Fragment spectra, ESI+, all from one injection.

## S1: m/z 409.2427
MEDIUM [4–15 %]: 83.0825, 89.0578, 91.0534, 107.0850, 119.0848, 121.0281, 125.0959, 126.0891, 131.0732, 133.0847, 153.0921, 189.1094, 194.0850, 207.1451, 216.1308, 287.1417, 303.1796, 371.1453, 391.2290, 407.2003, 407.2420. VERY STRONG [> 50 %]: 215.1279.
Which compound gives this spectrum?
Best ion formula, uncertain: C19H37O9+. Retention time: 2.9 min.

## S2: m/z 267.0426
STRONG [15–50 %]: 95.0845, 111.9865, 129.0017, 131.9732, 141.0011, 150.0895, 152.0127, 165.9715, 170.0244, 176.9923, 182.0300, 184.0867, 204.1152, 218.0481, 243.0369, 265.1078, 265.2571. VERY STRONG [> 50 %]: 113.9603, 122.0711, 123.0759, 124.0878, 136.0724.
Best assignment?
No confident match or formula. Retention time: 0.9 min.

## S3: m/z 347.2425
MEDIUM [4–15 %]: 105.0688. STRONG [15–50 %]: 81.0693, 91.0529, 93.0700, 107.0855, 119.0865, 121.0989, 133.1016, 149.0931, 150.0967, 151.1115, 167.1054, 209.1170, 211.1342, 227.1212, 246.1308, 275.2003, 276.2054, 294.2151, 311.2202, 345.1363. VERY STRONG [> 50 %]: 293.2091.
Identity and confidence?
The ion is C18H35O6+. Retention time: 3.1 min.

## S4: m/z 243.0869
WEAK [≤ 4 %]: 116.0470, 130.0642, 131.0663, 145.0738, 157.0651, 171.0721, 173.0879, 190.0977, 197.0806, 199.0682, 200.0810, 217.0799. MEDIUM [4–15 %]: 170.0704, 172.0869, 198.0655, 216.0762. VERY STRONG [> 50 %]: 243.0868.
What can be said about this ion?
Best ion formula, uncertain: C10H17KN2NaO+. This ion alone may not settle the call. Retention time: 2.7 min.

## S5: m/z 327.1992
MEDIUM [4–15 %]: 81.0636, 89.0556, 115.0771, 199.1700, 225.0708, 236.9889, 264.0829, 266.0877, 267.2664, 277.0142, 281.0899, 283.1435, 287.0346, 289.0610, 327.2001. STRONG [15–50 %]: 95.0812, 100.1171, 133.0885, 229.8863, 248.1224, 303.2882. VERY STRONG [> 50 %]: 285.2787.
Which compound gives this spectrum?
Best ion formula, uncertain: C18H31O3S+. This spectrum alone may not be enough to confirm it. Some main peaks are unassigned, so the spectrum may be mixed. Retention time: 1.3 min.

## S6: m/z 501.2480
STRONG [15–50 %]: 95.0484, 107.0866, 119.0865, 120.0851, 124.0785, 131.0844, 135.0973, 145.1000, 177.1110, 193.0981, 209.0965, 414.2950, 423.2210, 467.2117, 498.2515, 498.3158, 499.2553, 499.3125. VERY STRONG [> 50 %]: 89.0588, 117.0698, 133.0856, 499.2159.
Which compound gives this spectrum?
Best ion formula, uncertain: C28H37O8+. Retention time: 3.2 min.

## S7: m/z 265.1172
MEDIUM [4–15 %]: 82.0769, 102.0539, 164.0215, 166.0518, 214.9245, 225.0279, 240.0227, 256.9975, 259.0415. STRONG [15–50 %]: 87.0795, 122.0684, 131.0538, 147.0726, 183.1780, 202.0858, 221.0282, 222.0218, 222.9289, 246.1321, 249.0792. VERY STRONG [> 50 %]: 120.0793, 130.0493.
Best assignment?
Best ion formula, uncertain: C13H17N2O4+. This scan alone may not settle the call. Some main peaks are unassigned, so the spectrum may be mixed. Retention time: 2.0 min.

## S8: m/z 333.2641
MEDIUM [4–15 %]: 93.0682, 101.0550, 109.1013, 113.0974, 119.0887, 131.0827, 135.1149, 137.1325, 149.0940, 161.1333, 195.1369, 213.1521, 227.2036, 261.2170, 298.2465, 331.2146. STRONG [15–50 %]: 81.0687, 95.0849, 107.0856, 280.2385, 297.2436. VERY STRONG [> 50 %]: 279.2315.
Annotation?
Best ion formula, uncertain: C18H37O5+. Retention time: 3.3 min.

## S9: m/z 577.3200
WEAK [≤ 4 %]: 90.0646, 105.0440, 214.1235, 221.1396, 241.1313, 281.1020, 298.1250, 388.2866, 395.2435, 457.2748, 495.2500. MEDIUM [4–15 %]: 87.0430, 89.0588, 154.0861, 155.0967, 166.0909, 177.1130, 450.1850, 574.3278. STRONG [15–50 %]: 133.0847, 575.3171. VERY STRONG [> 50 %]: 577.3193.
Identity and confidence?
Fragments with one fitting formula: 133.0847 C6H13O3+, 105.0440 C6H5N2+, 89.0588 C4H9O2+. Retention time: 3.1 min.

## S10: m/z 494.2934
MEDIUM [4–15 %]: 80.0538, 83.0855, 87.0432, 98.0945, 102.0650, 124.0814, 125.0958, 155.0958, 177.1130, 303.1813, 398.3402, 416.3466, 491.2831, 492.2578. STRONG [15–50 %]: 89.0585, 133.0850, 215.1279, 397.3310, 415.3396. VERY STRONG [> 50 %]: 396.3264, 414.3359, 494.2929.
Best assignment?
Best ion formula, uncertain: C27H44NO5S+. Retention time: 3.0 min.

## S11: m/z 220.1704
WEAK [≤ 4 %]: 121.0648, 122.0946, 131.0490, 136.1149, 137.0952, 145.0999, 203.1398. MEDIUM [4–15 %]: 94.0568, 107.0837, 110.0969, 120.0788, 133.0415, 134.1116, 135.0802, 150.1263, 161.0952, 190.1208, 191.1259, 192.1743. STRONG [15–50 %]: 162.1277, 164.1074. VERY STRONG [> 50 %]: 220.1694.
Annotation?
Neutral losses: CO to 192.1743, C4H8 to 164.1074, C3H9N to 161.0952. Fragments with one fitting formula: 137.0952 C9H13O+. Retention time: 3.3 min.

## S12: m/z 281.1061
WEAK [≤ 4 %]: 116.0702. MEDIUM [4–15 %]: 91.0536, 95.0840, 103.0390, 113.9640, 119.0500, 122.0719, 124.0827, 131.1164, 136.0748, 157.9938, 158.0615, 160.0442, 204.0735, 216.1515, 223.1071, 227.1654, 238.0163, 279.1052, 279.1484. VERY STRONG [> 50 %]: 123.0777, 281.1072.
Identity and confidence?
Fragments with one fitting formula: 136.0748 C8H10NO+, 116.0702 C5H10NO2+, 91.0536 C7H7+. Retention time: 1.0 min.

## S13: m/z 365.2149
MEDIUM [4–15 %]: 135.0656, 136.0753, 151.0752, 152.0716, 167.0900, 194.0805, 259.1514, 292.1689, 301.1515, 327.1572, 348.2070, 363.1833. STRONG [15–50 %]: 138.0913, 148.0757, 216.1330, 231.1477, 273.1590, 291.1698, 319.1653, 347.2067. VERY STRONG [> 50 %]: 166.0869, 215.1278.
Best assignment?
Fragments with one fitting formula: 136.0753 C8H10NO+, 135.0656 C6H7N4+. Retention time: 2.9 min.

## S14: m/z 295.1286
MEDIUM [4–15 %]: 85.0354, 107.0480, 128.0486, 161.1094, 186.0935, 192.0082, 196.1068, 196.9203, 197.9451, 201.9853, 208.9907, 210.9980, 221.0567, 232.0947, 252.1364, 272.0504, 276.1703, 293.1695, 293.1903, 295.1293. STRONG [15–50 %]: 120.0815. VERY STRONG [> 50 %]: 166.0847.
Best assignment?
[M+H]+ of C14H18N2O5; best candidate, uncertain: Glutamylphenylalanine, NC(CCC(=O)NC(Cc1ccccc1)C(=O)O)C(=O)O. Estimated probability 0.56. Retention time: 1.8 min.
Possible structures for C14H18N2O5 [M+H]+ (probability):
- Glutamylphenylalanine, NC(CCC(=O)NC(Cc1ccccc1)C(=O)O)C(=O)O, p=0.56
- other, p=0.44
Assigned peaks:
- m/z 295.1293 C14H19N2O5+ precursor
- m/z 232.0947 C13H14NO3+ loss of CH5NO2
- m/z 166.0847 C9H12NO2+
- m/z 128.0486 C9H6N+
- m/z 107.0480 C7H7O+

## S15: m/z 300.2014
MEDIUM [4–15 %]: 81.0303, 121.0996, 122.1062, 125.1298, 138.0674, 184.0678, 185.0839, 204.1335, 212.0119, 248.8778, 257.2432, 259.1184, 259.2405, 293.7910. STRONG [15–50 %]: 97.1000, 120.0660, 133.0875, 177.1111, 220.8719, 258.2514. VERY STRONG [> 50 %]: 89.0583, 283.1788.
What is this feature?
Best ion formula, uncertain: C12H30NO7+. This ion alone may not settle the call. Retention time: 1.3 min.

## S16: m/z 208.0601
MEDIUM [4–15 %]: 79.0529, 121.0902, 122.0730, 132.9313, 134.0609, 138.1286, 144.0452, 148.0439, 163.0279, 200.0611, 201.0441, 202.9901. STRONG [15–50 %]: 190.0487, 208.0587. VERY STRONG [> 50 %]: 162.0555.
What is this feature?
The ion is C10H10NO4+. This ion alone may not settle the call. Retention time: 1.8 min.

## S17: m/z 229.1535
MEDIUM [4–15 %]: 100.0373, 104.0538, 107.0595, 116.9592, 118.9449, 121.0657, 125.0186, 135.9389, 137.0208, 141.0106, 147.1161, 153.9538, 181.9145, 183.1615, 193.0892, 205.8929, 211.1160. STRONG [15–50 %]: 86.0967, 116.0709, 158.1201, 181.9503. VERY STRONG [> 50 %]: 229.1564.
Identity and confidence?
No annotation. Retention time: 0.9 min.

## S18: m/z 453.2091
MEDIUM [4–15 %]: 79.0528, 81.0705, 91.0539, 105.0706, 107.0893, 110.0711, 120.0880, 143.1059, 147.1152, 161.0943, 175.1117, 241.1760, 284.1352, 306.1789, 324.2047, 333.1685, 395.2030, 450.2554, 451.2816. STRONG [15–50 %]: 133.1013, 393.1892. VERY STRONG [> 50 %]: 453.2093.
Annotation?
Best ion formula, uncertain: C21H34NaO9+. This scan alone may not settle the call. Estimated probability 0.78. Retention time: 3.5 min.
Assigned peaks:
- m/z 453.2093 C21H34NaO9+ precursor
- m/z 395.2030 C21H31O7+ loss of H3NaO2
- m/z 393.1892 C21H29O7+ loss of H5NaO2
- m/z 333.1685 C19H25O5+
- m/z 241.1760 C12H26NaO3+
- m/z 175.1117 C12H15O+
- m/z 161.0943 C11H13O+
- m/z 147.1152 C11H15+
- m/z 143.1059 C8H15O2+
- m/z 133.1013 C10H13+
- m/z 91.0539 C7H7+
- m/z 79.0528 C6H7+

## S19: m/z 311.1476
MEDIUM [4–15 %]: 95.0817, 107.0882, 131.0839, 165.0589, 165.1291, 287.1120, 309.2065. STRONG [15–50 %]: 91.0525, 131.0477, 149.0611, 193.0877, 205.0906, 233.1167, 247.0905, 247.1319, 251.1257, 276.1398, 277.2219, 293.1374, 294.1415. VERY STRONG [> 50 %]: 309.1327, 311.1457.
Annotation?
Neutral losses: C2H4O2 to 251.1257, C6H12O6 to 131.0839. Retention time: 3.2 min.

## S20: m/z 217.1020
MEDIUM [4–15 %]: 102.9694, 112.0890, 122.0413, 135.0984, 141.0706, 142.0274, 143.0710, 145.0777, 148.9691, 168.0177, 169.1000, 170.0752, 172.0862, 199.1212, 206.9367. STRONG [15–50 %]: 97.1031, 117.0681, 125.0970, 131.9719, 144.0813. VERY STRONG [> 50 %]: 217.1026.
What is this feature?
Fragments with one fitting formula: 169.1000 C13H13+. Retention time: 1.9 min.

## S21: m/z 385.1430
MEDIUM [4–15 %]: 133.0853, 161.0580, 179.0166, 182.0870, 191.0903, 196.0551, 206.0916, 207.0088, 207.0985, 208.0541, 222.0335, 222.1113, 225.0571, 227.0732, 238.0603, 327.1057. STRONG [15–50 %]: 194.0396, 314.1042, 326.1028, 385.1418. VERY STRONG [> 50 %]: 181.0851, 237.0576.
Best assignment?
Best ion formula, uncertain: C17H25N2O6S+. Estimated probability 0.72. Retention time: 2.2 min.
Assigned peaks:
- m/z 385.1418 C17H25N2O6S+ precursor
- m/z 314.1042 C14H20NO5S+ loss of C3H5NO
- m/z 237.0576 C12H13O3S+
- m/z 227.0732 C11H15O3S+
- m/z 225.0571 C11H13O3S+
- m/z 222.1113 C12H16NO3+
- m/z 222.0335 C11H10O3S+•
- m/z 196.0551 C10H12O2S+•
- m/z 191.0903 C8H15O5+
- m/z 181.0851 C10H13O3+
- m/z 161.0580 C10H9O2+
- m/z 133.0853 C6H13O3+

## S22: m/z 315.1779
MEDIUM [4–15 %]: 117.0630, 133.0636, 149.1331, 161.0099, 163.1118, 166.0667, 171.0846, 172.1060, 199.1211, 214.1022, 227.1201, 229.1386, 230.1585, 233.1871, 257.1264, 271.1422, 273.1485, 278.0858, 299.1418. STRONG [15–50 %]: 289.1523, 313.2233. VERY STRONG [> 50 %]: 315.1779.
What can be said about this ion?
Fragments with one fitting formula: 133.0636 C9H9O+. Retention time: 3.1 min.

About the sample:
Sample origin: Homo sapiens
MS platform: maXis
Method: maXis QTOF LC-MS
Title: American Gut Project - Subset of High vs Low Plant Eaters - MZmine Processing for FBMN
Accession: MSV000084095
